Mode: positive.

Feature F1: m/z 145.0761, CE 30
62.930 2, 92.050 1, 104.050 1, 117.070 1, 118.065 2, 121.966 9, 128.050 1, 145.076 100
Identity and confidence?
C9H9N2+; most likely C9H8N2 as [M+H]+. No structure assigned.

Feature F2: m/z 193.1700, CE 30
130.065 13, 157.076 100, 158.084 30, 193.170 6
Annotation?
Best ion formula, uncertain: C12H21N2+. Much of the strong signal is not assigned to this ion.

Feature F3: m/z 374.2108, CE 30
56.050 8 <C3H6N+>, 61.011 5 <C2H5S+>, 68.050 9 <C4H6N+>, 69.071 7 <C5H9+>, 70.066 12 <C4H8N+>, 72.082 13 <C4H10N+>, 86.097 18 <C5H12N+>, 98.097 5 <C6H12N+>, 124.112 27 <C8H14N+>, 132.081 7 <C9H10N+>, 153.139 9 <C9H17N2+>, 162.055 9 <C9H8NO2+>, 167.118 46 <C9H15N2O+>, 172.116 10 <C9H18NS+>, 181.134 35 <C10H17N2O+>, 209.129 34 <C11H17N2O2+>, 213.124 100 <C10H17N2O3+>, 229.134 10 <C14H17N2O+>, 233.129 5, 261.124 29, 326.207 93 <C16H28N3O4+>, 374.208 13 <precursor>
What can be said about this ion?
Best ion formula, uncertain: C17H32N3O4S+.

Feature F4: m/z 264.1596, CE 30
71.086 9 <C5H11+>, 99.081 7 <C6H11O+>, 120.081 100 <C8H10N+>, 166.086 76 <C9H12NO2+>, 246.095 10
Identity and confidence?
[M+H]+ of C15H21NO3; a weak lead is 2-(4-methylpentanoylamino)-3-phenylpropanoic acid, CC(C)CCC(=O)NC(Cc1ccccc1)C(=O)O or something close to it.
Chance of each structure for C15H21NO3 [M+H]+: 0.10 Phe-C6:0, CCCCCC(=O)NC(Cc1ccccc1)C(=O)O; 0.07 2-(4-methylpentanoylamino)-3-phenylpropanoic acid, CC(C)CCC(=O)NC(Cc1ccccc1)C(=O)O; 0.83 not listed

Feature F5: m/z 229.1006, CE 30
125.071 14 <C6H9N2O+>, 153.102 6 <C8H13N2O+>, 181.097 100 <C9H13N2O2+>, 229.100 8 <precursor>
Annotation?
[M+H]+ of C10H16N2O2S; a weak lead is cyclo(methionylpropyl), CSCCC1NC(=O)C2CCCN2C1=O or something close to it.
Chance of each structure for C10H16N2O2S [M+H]+: 0.60 cyclo(methionylpropyl), CSCCC1NC(=O)C2CCCN2C1=O; 0.40 not listed

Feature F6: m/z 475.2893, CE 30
166.084 2 <C7H13NNaO2+>, 195.074 5 <C7H12N2NaO3+>, 249.084 3 <C10H14N2NaO4+>, 279.168 19 <C13H24N2NaO3+>, 294.142 6 <C12H21N3NaO4+>, 348.153 3 <C15H23N3NaO5+>, 376.220 41 <C18H31N3NaO4+>, 475.289 100 <precursor>
Annotation?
C23H40N4NaO5+; most likely C23H40N4O5 as [M+Na]+. No structure assigned.

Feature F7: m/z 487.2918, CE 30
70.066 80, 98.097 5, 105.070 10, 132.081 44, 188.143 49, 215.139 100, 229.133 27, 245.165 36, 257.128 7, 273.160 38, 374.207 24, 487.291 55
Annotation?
Fragments with one fitting formula: 132.081 C9H10N+, 105.070 C8H9+.

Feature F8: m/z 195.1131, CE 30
70.066 38 <C4H8N+>, 89.060 70, 98.060 11 <C5H8NO+>, 107.071 5, 125.071 4 <C6H9N2O+>, 133.086 14, 149.107 4 <C9H13N2+>, 157.076 4, 177.012 12, 177.102 4 <C10H13N2O+>, 195.113 100 <precursor>
Best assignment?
[M+H]+ of C10H14N2O2; a weak lead is O=C1C2CCCN2C(=O)C2CCCN12 or something close to it.
Chance of each structure for C10H14N2O2 [M+H]+: 0.55 O=C1C2CCCN2C(=O)C2CCCN12; 0.04 C=CCC1NC(=O)C2CCCN2C1=O; 0.41 not listed

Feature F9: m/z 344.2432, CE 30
57.071 10 <C4H9+>, 67.055 13 <C5H7+>, 81.071 11 <C6H9+>, 83.086 13 <C6H11+>, 95.086 20 <C7H11+>, 97.102 16 <C7H13+>, 107.086 17 <C8H11+>, 109.102 20 <C8H13+>, 111.081 9 <C7H11O+>, 125.096 19 <C8H13O+>, 135.080 14 <C9H11O+>, 137.096 10 <C9H13O+>, 139.075 12 <C8H11O2+>, 141.091 10 <C8H13O2+>, 142.123 10 <C8H16NO+>, 151.075 14 <C9H11O2+>, 153.091 9 <C9H13O2+>, 156.102 22 <C8H14NO2+>, 158.118 22 <C8H16NO2+>, 165.091 9 <C10H13O2+>, 170.118 100 <C9H16NO2+>, 172.133 40 <C9H18NO2+>, 173.117 28 <C9H17O3+>, 174.113 11 <C8H16NO3+>, 182.118 12 <C10H16NO2+>, 184.133 15 <C10H18NO2+>, 198.149 9 <C11H20NO2+>, 218.139 12 <C10H20NO4+>
What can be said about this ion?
Best ion formula, uncertain: C18H34NO5+.

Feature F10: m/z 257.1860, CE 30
86.097 21 <C5H12N+>, 98.097 10 <C6H12N+>, 144.102 100 <C7H14NO2+>, 154.159 4 <C10H20N+>, 158.118 6 <C8H16NO2+>, 257.186 8 <precursor>
What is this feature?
C13H25N2O3+; most likely C13H24N2O3 as [M+H]+. No structure assigned.
Chance of each structure for C13H24N2O3 [M+H]+: 0.10 1-(2-amino-4-methylpentanoyl)azepane-2-carboxylic acid, CC(C)CC(N)C(=O)N1CCCCCC1C(=O)O; 0.90 not listed

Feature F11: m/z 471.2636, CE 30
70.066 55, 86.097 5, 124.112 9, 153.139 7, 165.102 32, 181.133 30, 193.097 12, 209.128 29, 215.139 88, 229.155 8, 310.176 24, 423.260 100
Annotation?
Precursor loses CH4S to 423.260. Fragments with one fitting formula: 165.102 C9H13N2O+, 153.139 C9H17N2+, 124.112 C8H14N+.

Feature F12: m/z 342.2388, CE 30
69.071 5 <C5H9+>, 72.081 18 <C4H10N+>, 84.081 22 <C5H10N+>, 86.097 5 <C5H12N+>, 98.097 5 <C6H12N+>, 140.143 100 <C9H18N+>, 183.149 9 <C10H19N2O+>, 197.165 19 <C11H21N2O+>, 225.160 20 <C12H21N2O2+>, 229.155 43 <C11H21N2O3+>, 342.239 51 <precursor>
Which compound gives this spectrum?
C17H32N3O4+; most likely C17H31N3O4 as [M+H]+. No structure assigned. Likely class: Carboxylic acids and derivatives.

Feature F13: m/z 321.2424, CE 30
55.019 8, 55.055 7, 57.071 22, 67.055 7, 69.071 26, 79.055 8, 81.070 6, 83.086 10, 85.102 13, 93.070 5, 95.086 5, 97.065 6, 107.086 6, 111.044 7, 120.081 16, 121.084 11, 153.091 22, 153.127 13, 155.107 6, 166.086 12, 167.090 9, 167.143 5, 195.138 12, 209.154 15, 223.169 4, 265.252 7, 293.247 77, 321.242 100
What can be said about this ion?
Precursor loses CO to 293.247. Fragments with one fitting formula: 167.143 C11H19O+, 155.107 C9H15O2+, 153.127 C10H17O+, 120.081 C8H10N+, 111.044 C6H7O2+, 107.086 C8H11+, 97.065 C6H9O+, 95.086 C7H11+, 93.070 C7H9+. Possible markers: 120.081 (phenylalanine immonium).

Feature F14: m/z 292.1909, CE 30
57.071 19 <C4H9+>, 67.055 5 <C5H7+>, 81.070 5 <C6H9+>, 93.070 5 <C7H9+>, 95.050 4 <C6H7O+>, 95.086 5 <C7H11+>, 107.086 5 <C8H11+>, 109.102 4 <C8H13+>, 120.081 100 <C8H10N+>, 127.112 7 <C8H15O+>, 131.086 4 <C10H11+>, 145.101 4 <C11H13+>, 149.096 8 <C10H13O+>, 163.112 6 <C11H15O+>, 166.086 75 <C9H12NO2+>, 177.127 4 <C12H17O+>, 179.143 4 <C12H19O+>, 247.206 6, 257.190 6, 275.201 35
What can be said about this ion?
[M+H]+ of C17H25NO3; best candidate, uncertain: Phe-C8:0, CCCCCCCC(=O)NC(Cc1ccccc1)C(=O)O.
Chance of each structure for C17H25NO3 [M+H]+: 0.67 Phe-C8:0, CCCCCCCC(=O)NC(Cc1ccccc1)C(=O)O; 0.33 not listed

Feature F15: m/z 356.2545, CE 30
69.071 9 <C5H9+>, 72.082 5 <C4H10N+>, 86.097 25 <C5H12N+>, 98.097 29 <C6H12N+>, 154.159 89 <C10H20N+>, 197.165 23 <C11H21N2O+>, 211.181 30 <C12H23N2O+>, 239.175 28 <C13H23N2O2+>, 243.170 97 <C12H23N2O3+>, 356.255 100 <precursor>
What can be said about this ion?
C18H34N3O4+; most likely C18H33N3O4 as [M+H]+. No structure assigned.

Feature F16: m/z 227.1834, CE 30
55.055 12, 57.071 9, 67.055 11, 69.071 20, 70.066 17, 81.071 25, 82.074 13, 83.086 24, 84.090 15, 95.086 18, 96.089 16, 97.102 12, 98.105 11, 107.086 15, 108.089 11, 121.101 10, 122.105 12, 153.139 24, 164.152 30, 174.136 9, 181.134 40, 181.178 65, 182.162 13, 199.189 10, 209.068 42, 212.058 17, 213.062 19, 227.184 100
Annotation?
Precursor loses CO to 199.189, CH3NO to 182.162, CH2O2 to 181.178. Fragments with one fitting formula: 97.102 C7H13+, 95.086 C7H11+.

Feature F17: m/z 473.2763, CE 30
70.066 93 <C4H8N+>, 91.055 16 <C7H7+>, 106.065 7 <C7H8N+>, 118.065 45 <C8H8N+>, 145.101 7 <C11H13+>, 169.134 6 <C9H17N2O+>, 174.128 85 <C12H16N+>, 175.086 6 <C10H11N2O+>, 215.118 43 <C13H15N2O+>, 215.139 100 <C10H19N2O3+>, 231.149 100 <C14H19N2O+>, 243.113 11 <C14H15N2O2+>, 259.144 64 <C15H19N2O2+>, 360.192 41 <C19H26N3O4+>, 427.270 5 <C24H35N4O3+>, 455.263 5, 473.276 82 <precursor>
Which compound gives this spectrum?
Best ion formula, uncertain: C25H37N4O5+.

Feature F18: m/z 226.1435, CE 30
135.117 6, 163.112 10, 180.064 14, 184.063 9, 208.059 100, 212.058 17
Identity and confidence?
Fragments with one fitting formula: 163.112 C11H15O+, 135.117 C10H15+.

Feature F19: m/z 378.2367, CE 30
166.084 4 <C7H13NNaO2+>, 279.168 49 <C13H24N2NaO3+>, 378.236 100 <precursor>
What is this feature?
Best ion formula, uncertain: C18H33N3NaO4+.
Chance of each structure for C18H33N3O4 [M+Na]+: 0.24 CC(C)C(N)C(=O)NCC1CCC(C(=O)NC(C(=O)O)C(C)C)CC1; 0.76 not listed
